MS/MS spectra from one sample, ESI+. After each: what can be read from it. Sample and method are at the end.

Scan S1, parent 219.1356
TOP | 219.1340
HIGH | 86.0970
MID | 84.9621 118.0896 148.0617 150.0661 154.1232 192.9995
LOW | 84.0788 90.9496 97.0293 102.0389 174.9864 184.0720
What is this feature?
Ion formula C9H19N2O4+; adduct and structure open. A better scan would help confirm this. RT 0.5 min.

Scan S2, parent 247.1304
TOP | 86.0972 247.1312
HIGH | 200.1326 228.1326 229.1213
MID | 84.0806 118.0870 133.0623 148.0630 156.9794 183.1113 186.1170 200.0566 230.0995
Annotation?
Ion formula probably C10H19N2O5+. A better scan would help confirm this. RT 0.5 min.

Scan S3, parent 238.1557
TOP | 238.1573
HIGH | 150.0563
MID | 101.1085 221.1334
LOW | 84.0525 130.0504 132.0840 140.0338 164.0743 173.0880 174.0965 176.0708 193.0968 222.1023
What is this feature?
Ion C12H20N3O2+, likely [M+H]+ of C12H19N3O2; structure open. RT 0.5 min.

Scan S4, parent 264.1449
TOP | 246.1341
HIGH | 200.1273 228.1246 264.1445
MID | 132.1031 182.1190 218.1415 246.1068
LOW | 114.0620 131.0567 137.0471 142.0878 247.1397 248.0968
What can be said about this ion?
Ion C11H22NO6+, likely [M+H]+ of C11H21NO6; structure open. A better scan would help confirm this. Confidence 0.92. RT 0.5 min.
Ranked candidates for C11H21NO6 [M+H]+: CC(C)CC(NCC(=O)C(O)C(O)CO)C(=O)O (0.17); CC(C)CC(NCC1(O)OCC(O)C1O)C(=O)O (in silico) (0.05); other (0.78)
Peaks: 264.1445 C11H22NO6+ (precursor); 246.1341 C11H20NO5+ loss of H2O; 228.1246 C11H18NO4+ loss of 2 H2O; 182.1190 C10H16NO2+ loss of CH6O4; 142.0878 C7H12NO2+; 132.1031 C6H14NO2+

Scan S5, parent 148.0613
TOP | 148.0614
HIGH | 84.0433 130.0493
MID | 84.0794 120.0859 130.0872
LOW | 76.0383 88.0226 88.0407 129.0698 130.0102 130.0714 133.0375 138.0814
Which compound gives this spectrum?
Ion C5H10NO4+, likely [M+H]+ of C5H9NO4; structure open. RT 0.5 min.

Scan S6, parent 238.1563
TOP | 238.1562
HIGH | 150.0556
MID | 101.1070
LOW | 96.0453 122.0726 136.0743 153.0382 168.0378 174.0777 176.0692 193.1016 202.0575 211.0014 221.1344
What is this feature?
Ion formula probably C12H20N3O2+. A better scan would help confirm this. RT 0.5 min.

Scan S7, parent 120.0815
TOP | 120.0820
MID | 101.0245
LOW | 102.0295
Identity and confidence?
Ion formula C8H10N+; adduct and structure open. A better scan would help confirm this. RT 0.5 min.

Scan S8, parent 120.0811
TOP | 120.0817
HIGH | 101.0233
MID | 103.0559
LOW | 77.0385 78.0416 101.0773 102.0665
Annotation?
Ion formula C8H10N+; adduct and structure open. A better scan would help confirm this. RT 0.6 min.

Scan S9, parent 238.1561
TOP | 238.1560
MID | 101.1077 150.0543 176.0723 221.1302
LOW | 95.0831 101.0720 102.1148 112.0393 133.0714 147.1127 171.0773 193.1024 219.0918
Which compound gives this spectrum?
Ion formula probably C12H20N3O2+. A better scan would help confirm this. RT 0.6 min.

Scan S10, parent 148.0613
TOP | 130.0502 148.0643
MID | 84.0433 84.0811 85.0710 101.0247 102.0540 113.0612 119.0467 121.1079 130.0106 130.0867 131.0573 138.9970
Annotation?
Precursor loses H2O to 130.0502. Fragments with one fitting formula: 130.0502 C5H8NO3+, 101.0247 C4H5O3+. RT 0.6 min.

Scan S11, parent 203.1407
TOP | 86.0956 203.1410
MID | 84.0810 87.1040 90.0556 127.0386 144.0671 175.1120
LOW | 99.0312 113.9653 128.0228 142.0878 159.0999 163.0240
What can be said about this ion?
Precursor loses C3H9N to 144.0671. Fragments with one fitting formula: 144.0671 C6H10NO3+, 142.0878 C7H12NO2+, 90.0556 C3H8NO2+, 84.0810 C5H10N+. Possible markers: 84.0810 (lysine or pipecolate immonium). RT 0.6 min.

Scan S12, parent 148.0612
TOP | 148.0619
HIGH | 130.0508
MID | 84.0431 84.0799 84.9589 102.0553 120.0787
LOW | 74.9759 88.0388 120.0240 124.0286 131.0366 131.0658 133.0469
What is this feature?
Ion C5H10NO4+, likely [M+H]+ of C5H9NO4; structure open. RT 0.6 min.

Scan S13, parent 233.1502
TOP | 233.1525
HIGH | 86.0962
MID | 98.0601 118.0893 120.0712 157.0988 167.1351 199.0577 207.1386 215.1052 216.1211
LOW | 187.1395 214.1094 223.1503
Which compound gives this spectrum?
Fragments with one fitting formula: 86.0962 C5H12N+. Possible markers: 86.0962 (leucine or isoleucine immonium). RT 0.6 min.

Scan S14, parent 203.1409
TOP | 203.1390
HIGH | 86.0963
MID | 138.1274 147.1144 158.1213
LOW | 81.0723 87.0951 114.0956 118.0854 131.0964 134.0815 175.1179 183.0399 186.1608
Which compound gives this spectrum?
Fragments with one fitting formula: 134.0815 C5H12NO3+, 86.0963 C5H12N+. Possible markers: 86.0963 (leucine or isoleucine immonium). RT 0.6 min.

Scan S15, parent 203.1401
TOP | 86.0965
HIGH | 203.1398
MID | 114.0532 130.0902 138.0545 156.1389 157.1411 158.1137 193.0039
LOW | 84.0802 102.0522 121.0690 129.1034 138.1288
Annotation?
Ion C9H19N2O3+, likely [M+H]+ of C9H18N2O3; structure open. A better scan would help confirm this. Confidence 0.73. RT 0.6 min.
Peaks: 203.1398 C9H19N2O3+ (precursor); 129.1034 C6H13N2O+ loss of C3H6O2; 86.0965 C5H12N+; 84.0802 C5H10N+

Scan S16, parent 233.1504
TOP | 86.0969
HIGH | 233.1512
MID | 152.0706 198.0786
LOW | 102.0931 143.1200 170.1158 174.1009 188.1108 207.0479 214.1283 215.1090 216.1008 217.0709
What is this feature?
Ion formula probably C10H21N2O4+. Likely class: Carboxylic acids and derivatives. Confidence 0.82. RT 0.6 min.
Peaks: 233.1512 C10H21N2O4+ (precursor); 152.0706 C8H10NO2+ loss of C2H11NO2; 86.0969 C5H12N+

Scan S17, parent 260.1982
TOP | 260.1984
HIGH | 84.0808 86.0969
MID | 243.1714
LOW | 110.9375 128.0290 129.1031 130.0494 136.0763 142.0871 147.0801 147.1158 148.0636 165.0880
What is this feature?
Tentatively Lysyl-Isoleucine, CCC(C)C(NC(=O)C(N)CCCCN)C(=O)O or a related isomer (C12H25N3O3, [M+H]+). RT 0.6 min.

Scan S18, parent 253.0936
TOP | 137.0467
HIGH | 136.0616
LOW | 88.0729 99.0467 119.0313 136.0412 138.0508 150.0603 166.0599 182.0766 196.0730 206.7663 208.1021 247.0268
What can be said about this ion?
Ranked ion formulas (unconfirmed): C10H13N4O4+ (score 0.20, explains 45%). RT 0.6 min.

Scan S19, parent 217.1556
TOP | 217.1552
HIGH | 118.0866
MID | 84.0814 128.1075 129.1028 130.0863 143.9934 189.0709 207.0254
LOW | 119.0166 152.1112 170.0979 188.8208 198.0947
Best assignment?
Ion C10H21N2O3+, likely [M+H]+ of C10H20N2O3; structure open. RT 0.7 min.

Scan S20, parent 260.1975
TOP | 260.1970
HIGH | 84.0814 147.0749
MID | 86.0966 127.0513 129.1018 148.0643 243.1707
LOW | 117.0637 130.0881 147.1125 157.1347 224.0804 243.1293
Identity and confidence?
Tentatively H-Lys-Leu-OH, CC(C)CC(NC(=O)C(N)CCCCN)C(=O)O or a related isomer (C12H25N3O3, [M+H]+). RT 0.7 min.

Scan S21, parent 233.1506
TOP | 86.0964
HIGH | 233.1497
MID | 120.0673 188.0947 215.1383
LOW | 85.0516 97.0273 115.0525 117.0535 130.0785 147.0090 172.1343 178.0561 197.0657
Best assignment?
Ion C10H21N2O4+, likely [M+H]+ of C10H20N2O4; structure open. Likely class: Carboxylic acids and derivatives. Confidence 0.72. RT 0.7 min.
Peaks: 233.1497 C10H21N2O4+ (precursor); 172.1343 C9H18NO2+ loss of CH3NO2; 86.0964 C5H12N+

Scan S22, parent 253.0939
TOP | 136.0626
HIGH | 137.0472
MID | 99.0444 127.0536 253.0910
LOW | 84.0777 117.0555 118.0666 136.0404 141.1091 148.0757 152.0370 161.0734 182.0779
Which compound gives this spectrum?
Ion formula C10H13N4O4+; adduct and structure open. A better scan would help confirm this. RT 0.7 min.

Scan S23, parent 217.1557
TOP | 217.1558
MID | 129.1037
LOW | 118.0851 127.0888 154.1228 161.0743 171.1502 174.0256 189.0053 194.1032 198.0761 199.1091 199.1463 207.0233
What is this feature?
Ion formula probably C10H21N2O3+. RT 0.7 min.

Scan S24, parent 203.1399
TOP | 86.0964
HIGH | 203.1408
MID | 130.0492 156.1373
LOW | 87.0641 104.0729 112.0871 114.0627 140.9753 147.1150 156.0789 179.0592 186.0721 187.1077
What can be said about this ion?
Ion formula probably C9H19N2O3+. Confidence 0.63. RT 0.7 min.
Peaks: 203.1408 C9H19N2O3+ (precursor); 187.1077 C8H15N2O3+ loss of CH4; 86.0964 C5H12N+

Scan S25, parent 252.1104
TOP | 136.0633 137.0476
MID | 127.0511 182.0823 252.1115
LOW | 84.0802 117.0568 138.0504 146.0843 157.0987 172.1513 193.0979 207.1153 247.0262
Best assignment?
Ion C10H14N5O3+, likely [M+H]+ of C10H13N5O3; structure open. Likely class: Imidazopyrimidines. Confidence 0.87. RT 0.7 min.
Ranked candidates for C10H13N5O3 [M+H]+: cordycepin, Nc1ncnc2c1ncn2C1OC(CO)CC1O (0.19); Deoxyadenosine, Nc1ncnc2c1ncn2C1CC(O)C(CO)O1 (0.08); Oxetanocin A, Nc1ncnc2c1ncn2C1OC(CO)C1CO (0.07); 5'-deoxyadenosine, CC1OC(n2cnc3c(N)ncnc32)C(O)C1O (0.06); other (0.60)
Peaks: 252.1115 C10H14N5O3+ (precursor); 157.0987 C7H13N2O2+ loss of C3HN3O; 137.0476 C7H7NO2+•; 136.0633 C5H6N5+; 127.0511 C5H7N2O2+; 84.0802 C5H10N+

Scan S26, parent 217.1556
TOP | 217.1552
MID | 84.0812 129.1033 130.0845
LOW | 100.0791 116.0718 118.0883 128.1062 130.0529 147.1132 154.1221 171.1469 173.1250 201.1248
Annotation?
Ion C10H21N2O3+, likely [M+H]+ of C10H20N2O3; structure open. RT 0.7 min.

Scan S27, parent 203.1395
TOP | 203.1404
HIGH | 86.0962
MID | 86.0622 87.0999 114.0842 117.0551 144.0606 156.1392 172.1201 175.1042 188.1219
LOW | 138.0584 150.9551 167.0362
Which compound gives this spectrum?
Ion C9H19N2O3+, likely [M+H]+ of C9H18N2O3; structure open. RT 0.7 min.

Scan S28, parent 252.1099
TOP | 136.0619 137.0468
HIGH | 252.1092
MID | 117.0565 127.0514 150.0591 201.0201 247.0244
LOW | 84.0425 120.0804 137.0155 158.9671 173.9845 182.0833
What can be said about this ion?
Tentatively cordycepin, Nc1ncnc2c1ncn2C1OC(CO)CC1O or a related isomer (C10H13N5O3, [M+H]+). Confidence 0.55. RT 0.7 min.
Ranked candidates for C10H13N5O3 [M+H]+: cordycepin, Nc1ncnc2c1ncn2C1OC(CO)CC1O (0.25); 5'-deoxyadenosine, CC1OC(n2cnc3c(N)ncnc32)C(O)C1O (0.06); Oxetanocin A, Nc1ncnc2c1ncn2C1OC(CO)C1CO (0.04); other (0.65)
Peaks: 252.1092 C10H14N5O3+ (precursor); 137.0468 C5H5N4O+; 136.0619 C5H6N5+; 127.0514 C5H7N2O2+; 120.0804 C8H10N+

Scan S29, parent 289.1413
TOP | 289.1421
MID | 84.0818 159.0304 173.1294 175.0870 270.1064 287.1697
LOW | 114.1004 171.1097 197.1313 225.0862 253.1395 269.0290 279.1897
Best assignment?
Ion formula probably C12H21N2O6+. A better scan would help confirm this. RT 0.7 min.

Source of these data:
Organism: Mus musculus
Instrument: maXis
Extract: ethanol-water (9:1)
Health: FVB none
Antibiotics: none
Strain: FVB
Treatment: normal chow diet
Material: feces
Method: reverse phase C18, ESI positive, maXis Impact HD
Time: 5 months
Study: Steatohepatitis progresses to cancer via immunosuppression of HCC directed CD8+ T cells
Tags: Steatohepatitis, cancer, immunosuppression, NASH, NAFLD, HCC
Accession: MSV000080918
